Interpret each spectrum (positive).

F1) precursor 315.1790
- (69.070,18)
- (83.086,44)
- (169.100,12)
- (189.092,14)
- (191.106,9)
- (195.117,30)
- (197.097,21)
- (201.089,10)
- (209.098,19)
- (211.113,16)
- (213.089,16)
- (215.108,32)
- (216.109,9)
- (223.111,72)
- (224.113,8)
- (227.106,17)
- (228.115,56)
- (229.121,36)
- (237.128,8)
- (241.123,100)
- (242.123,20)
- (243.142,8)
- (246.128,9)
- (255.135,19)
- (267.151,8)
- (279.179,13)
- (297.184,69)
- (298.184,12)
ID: Likely calcium adduct ion: CaC13H32O4Na+. Observed at 873 s.

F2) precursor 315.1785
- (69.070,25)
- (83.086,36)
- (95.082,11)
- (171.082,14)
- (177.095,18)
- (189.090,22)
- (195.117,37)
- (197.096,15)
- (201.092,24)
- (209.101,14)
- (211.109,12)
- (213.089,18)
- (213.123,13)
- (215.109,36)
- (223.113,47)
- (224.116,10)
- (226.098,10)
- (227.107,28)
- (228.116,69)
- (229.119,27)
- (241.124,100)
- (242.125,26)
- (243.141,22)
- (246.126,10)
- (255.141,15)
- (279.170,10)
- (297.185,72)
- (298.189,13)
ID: Likely calcium adduct ion: CaC13H32O4Na+. Observed at 869 s.

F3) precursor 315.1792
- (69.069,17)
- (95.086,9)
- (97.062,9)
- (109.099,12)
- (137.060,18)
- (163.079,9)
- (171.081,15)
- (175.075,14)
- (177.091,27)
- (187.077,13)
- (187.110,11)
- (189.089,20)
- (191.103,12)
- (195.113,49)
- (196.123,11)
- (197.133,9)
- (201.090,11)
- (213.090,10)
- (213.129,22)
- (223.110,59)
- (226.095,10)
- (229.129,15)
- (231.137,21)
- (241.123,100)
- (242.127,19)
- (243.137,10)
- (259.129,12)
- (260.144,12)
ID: Likely calcium adduct ion: CaC11H30N3O3Na+. Observed at 855 s.

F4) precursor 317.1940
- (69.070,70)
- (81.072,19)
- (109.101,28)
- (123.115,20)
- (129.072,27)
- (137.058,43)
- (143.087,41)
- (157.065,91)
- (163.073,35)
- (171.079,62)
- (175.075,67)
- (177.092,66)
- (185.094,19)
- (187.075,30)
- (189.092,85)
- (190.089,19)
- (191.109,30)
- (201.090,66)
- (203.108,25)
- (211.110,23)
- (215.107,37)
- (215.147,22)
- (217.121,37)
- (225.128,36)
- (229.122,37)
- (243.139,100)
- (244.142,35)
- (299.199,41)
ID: Likely calcium adduct ion: CaC11H32N3O3Na+. Observed at 901 s.

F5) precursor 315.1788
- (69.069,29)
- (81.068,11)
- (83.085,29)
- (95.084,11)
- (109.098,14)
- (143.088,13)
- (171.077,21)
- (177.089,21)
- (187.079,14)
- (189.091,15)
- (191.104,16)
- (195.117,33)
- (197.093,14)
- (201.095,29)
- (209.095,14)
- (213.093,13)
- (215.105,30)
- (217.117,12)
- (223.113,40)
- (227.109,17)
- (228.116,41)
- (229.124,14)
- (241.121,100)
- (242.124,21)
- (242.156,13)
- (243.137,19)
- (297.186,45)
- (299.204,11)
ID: Likely calcium adduct ion: CaC13H32O4Na+. Observed at 867 s.

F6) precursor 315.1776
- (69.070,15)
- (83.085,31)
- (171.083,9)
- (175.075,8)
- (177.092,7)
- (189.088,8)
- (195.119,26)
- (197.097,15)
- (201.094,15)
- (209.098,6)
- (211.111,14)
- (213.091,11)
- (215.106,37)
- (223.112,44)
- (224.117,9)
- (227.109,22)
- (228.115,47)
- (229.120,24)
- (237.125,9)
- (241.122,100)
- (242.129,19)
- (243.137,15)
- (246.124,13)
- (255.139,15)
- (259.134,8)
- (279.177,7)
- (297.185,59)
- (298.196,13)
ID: Likely calcium adduct ion: CaC13H32O4Na+. Observed at 871 s.

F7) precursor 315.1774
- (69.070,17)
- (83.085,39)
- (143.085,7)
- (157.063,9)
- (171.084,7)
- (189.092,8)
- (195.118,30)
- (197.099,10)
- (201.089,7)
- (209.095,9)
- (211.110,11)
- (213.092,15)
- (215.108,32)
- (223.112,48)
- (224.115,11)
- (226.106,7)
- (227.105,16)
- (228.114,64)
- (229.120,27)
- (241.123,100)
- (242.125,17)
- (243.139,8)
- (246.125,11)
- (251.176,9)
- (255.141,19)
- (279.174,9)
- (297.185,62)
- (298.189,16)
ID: Likely calcium adduct ion: CaC13H32O4Na+. Observed at 872 s.

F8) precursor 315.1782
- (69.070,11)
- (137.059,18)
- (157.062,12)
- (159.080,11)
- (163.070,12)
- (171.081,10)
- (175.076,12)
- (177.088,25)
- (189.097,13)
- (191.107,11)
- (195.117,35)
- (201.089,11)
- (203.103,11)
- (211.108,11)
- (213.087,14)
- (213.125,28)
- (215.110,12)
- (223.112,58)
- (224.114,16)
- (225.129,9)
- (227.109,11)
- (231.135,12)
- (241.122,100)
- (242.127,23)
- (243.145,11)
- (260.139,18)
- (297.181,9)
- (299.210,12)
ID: Likely calcium adduct ion: CaC11H30N3O3Na+. Observed at 855 s.

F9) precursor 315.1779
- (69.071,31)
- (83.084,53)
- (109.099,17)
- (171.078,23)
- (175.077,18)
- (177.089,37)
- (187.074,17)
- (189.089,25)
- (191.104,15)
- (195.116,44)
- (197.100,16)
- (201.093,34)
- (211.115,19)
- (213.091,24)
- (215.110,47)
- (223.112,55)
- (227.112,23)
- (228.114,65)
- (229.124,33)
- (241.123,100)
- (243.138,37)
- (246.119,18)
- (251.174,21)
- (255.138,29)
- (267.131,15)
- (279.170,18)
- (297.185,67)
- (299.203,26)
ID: Likely calcium adduct ion: CaC13H32O4Na+. Observed at 868 s.

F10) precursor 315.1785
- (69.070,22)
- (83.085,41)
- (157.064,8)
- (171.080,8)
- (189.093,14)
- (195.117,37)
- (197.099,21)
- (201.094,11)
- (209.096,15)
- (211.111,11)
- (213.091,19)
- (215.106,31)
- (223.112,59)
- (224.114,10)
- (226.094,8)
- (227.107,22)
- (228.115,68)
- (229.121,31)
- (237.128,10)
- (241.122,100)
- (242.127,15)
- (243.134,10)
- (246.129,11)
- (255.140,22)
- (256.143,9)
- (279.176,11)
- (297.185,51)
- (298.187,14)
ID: Likely calcium adduct ion: CaC13H32O4Na+. Observed at 872 s.

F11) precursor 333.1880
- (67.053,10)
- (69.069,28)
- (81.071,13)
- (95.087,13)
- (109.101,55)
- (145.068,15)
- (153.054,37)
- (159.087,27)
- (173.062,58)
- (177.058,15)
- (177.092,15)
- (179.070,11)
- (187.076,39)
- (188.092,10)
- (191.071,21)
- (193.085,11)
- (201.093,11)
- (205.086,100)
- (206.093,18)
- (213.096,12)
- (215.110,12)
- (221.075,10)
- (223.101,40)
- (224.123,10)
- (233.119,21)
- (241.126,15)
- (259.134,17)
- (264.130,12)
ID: Likely calcium adduct ion: CaC17H29N2O2+. Observed at 845 s.

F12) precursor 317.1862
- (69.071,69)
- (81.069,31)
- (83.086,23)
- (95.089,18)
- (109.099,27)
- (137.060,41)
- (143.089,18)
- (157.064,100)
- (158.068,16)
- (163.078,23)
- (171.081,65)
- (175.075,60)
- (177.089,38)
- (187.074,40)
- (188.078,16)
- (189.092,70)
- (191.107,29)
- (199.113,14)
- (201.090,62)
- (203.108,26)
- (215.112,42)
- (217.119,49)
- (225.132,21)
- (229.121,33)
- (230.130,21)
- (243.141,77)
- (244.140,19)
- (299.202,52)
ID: Likely calcium adduct ion: CaC14H31NO4+. Observed at 927 s.

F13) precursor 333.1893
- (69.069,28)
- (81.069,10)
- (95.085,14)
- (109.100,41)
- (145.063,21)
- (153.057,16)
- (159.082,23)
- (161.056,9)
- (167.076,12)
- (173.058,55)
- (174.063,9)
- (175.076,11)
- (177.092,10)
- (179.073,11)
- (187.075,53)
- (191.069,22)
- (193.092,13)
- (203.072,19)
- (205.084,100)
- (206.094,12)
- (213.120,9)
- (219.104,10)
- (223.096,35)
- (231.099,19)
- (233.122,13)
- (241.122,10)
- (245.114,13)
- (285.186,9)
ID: Likely calcium adduct ion: CaC17H29N2O2+. Observed at 844 s.

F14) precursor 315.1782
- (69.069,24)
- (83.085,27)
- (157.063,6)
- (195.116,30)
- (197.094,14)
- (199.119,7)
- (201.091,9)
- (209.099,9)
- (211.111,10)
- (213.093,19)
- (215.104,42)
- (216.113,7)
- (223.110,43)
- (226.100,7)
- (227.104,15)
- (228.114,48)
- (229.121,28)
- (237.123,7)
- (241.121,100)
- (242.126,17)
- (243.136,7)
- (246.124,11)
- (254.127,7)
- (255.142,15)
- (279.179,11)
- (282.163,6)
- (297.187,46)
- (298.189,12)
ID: Likely calcium adduct ion: CaC13H32O4Na+. Observed at 873 s.

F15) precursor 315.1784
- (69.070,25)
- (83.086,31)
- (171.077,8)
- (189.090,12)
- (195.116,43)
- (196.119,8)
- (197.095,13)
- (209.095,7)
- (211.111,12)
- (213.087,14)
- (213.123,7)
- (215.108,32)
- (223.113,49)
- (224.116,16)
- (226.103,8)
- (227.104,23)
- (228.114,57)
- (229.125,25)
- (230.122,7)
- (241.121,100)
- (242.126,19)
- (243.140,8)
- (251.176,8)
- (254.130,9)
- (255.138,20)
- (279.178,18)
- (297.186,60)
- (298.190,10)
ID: Likely calcium adduct ion: CaC13H32O4Na+. Observed at 871 s.

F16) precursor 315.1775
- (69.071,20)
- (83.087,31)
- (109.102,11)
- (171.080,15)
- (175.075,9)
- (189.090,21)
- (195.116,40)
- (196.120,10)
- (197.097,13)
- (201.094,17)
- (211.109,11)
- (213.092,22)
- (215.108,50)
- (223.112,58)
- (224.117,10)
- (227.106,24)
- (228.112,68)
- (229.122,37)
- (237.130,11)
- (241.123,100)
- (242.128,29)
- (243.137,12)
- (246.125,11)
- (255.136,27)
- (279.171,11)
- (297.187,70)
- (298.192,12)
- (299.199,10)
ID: Likely calcium adduct ion: CaC13H32O4Na+. Observed at 870 s.

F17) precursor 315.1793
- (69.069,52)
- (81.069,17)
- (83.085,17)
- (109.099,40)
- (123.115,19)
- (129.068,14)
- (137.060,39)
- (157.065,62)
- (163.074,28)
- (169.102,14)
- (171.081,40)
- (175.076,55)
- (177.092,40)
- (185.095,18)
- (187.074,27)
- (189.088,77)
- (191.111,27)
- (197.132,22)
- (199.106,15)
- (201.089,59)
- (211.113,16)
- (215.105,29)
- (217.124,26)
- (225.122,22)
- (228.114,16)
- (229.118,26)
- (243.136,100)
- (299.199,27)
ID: Likely calcium adduct ion: CaC13H32O4Na+. Observed at 913 s.

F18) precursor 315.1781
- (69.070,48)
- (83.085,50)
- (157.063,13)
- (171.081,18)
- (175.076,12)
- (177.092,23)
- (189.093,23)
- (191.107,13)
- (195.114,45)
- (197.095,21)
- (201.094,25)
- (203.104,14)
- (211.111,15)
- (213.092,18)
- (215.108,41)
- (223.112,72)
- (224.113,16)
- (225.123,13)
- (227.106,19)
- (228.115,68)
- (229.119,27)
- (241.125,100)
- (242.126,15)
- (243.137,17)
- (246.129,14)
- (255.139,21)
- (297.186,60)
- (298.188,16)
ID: Likely calcium adduct ion: CaC13H32O4Na+. Observed at 869 s.

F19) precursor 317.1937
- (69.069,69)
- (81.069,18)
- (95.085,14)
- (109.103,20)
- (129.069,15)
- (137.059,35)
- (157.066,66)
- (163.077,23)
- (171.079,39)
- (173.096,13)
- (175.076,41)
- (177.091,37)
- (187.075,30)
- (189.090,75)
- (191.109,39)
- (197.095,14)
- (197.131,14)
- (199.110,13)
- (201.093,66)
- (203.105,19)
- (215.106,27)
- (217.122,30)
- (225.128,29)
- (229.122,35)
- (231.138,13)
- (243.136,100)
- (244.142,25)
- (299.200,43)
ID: Likely calcium adduct ion: CaC11H32N3O3Na+. Observed at 902 s.

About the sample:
Organism or sample type: Eremophila elderi
Mass spectrometer: micrOTOF-Q II
Preparation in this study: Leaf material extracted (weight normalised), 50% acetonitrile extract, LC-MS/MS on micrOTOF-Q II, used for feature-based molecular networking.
Study design: Leaf extracts of 291 species and subspecies of the plant tribe Myoporeae, mainly Eremophila, were profiled by untargeted LC-MS/MS to build a molecular network of chemical diversity. Samples are grouped by phylogenetic clade, leaf traits, pollination, distribution and traditional use. Pooled QC samples are included.
Sample metadata: phylogenetic clade: h12; material: leaf extract; setting: eremean
Project: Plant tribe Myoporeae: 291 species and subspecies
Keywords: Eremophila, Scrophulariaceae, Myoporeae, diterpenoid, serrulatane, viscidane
